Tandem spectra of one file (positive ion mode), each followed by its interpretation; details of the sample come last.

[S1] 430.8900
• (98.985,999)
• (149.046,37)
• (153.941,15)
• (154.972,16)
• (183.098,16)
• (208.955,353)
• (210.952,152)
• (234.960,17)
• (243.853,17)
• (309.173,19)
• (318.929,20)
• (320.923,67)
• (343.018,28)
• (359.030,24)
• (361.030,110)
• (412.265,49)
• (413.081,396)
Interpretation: Likely inorganic or metal-containing ion. Retention time: 208 s.

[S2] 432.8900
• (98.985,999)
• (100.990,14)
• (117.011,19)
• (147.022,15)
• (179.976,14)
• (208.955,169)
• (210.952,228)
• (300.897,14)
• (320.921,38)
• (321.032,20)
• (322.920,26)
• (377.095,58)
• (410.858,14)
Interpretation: Likely inorganic or metal-containing ion. Retention time: 226 s.

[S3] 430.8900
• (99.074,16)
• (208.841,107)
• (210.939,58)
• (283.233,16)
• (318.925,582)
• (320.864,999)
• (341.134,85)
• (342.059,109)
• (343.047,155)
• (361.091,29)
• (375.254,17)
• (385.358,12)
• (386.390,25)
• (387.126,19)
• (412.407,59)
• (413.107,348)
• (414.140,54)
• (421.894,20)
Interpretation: Likely inorganic or metal-containing ion. A better scan would help confirm this. Retention time: 146 s.

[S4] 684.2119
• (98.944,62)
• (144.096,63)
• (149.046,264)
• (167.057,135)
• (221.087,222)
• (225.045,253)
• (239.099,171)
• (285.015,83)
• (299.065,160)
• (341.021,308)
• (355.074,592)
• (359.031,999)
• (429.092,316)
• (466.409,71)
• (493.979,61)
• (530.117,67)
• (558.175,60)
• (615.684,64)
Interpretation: Likely siloxane background ion. Retention time: 123 s.

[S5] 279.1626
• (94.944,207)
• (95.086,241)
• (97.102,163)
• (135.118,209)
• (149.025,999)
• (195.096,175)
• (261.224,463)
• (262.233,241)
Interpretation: Fragments with one fitting formula: 97.102 C7H13+, 95.086 C7H11+. Retention time: 325 s.

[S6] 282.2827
• (95.086,82) <C7H11+ (C11H25NO lost)>
• (97.102,149) <C7H13+ (C11H23NO lost)>
• (109.102,69) <C8H13+ (C10H23NO lost)>
• (111.082,56) <C7H11O+ (C11H25N lost)>
• (111.118,102) <C8H15+ (C10H21NO lost)>
• (114.093,102) <C6H12NO+ (C12H24 lost)>
• (121.102,57) <C9H13+ (C9H23NO lost)>
• (125.097,46) <C8H13O+ (C10H23N lost)>
• (128.108,83) <C7H14NO+ (C11H22 lost)>
• (135.118,94) <C10H15+ (C8H21NO lost)>
• (142.124,74) <C8H16NO+ (C10H20 lost)>
• (149.134,71) <C11H17+ (C7H19NO lost)>
• (156.140,51) <C9H18NO+ (C9H18 lost)>
• (163.149,47)
• (177.165,47)
• (247.245,335) <C18H31+ (H2O + NH3 lost)>
• (265.255,293) <C18H33O+ (NH3 lost)>
• (282.282,999) <C18H36NO+ precursor>
Interpretation: Likely the lipid FA 18:1 amide (C18H35NO, [M+H]+). Retention time: 337 s.

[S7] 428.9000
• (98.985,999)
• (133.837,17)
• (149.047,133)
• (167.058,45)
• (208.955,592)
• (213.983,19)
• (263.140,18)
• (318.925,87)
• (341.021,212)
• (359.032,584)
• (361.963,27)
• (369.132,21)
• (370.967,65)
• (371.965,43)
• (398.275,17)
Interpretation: Likely siloxane background ion. Retention time: 119 s.

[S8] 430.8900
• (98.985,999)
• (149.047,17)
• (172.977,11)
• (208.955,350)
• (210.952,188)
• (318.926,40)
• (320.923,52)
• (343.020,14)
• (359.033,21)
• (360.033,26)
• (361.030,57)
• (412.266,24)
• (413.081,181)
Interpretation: Likely inorganic or metal-containing ion. Retention time: 143 s.

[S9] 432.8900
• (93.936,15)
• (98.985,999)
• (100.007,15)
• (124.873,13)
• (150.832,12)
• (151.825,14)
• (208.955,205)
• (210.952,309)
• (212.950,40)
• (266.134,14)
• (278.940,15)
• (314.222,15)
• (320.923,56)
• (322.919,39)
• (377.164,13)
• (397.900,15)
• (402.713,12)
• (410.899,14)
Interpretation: Likely inorganic or metal-containing ion. Retention time: 165 s.

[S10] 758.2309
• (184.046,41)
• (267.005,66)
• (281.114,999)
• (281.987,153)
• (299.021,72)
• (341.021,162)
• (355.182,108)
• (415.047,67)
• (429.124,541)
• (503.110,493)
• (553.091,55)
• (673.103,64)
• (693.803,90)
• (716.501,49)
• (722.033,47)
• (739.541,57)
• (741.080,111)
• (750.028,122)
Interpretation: Candidate ion formulas, none certain: C36H45BrN3O10+, score 0.09. Retention time: 128 s.

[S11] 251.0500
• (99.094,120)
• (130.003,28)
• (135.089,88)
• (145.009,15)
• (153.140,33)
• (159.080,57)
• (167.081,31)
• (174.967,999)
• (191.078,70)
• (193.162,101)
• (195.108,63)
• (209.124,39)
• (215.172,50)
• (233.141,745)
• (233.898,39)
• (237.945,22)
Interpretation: Likely inorganic or metal-containing ion. A better scan would help confirm this. Retention time: 257 s.

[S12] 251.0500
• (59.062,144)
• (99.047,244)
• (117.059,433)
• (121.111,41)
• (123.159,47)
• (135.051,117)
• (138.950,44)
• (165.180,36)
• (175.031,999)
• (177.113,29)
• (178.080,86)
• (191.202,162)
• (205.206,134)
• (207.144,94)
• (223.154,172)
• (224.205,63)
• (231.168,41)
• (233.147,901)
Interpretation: Likely inorganic or metal-containing ion. A better scan would help confirm this. Retention time: 183 s.

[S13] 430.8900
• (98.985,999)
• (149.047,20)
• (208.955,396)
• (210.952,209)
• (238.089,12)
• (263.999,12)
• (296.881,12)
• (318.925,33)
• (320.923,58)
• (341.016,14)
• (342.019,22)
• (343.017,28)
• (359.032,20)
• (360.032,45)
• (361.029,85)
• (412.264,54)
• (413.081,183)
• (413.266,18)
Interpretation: Likely inorganic or metal-containing ion. Retention time: 349 s.

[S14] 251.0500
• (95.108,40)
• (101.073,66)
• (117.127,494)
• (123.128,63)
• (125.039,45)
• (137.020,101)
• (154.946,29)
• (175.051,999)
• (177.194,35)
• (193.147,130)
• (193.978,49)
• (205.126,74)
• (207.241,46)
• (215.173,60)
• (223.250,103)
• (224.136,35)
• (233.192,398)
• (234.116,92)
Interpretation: Likely inorganic or metal-containing ion. A better scan would help confirm this. Retention time: 256 s.

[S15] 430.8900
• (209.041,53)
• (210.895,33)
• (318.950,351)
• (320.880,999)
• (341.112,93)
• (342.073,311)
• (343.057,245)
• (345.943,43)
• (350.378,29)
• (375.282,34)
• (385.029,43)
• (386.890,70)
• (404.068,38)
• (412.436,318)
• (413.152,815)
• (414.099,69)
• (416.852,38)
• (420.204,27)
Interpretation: Likely inorganic or metal-containing ion. A better scan would help confirm this. Retention time: 209 s.

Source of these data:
Species: Mus musculus
Acquired on: LTQ Orbitrap Velos
Preparation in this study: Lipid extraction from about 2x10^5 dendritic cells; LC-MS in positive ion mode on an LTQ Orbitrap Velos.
Sample: material: dendritic cells; time: 8 h; method: lipidomics, positive mode, LTQ Orbitrap Velos; treatment: West Nile virus wild type (WNV-NY)
Dataset: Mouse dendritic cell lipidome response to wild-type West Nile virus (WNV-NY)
Keywords: omics, proteomics, West Nile virus
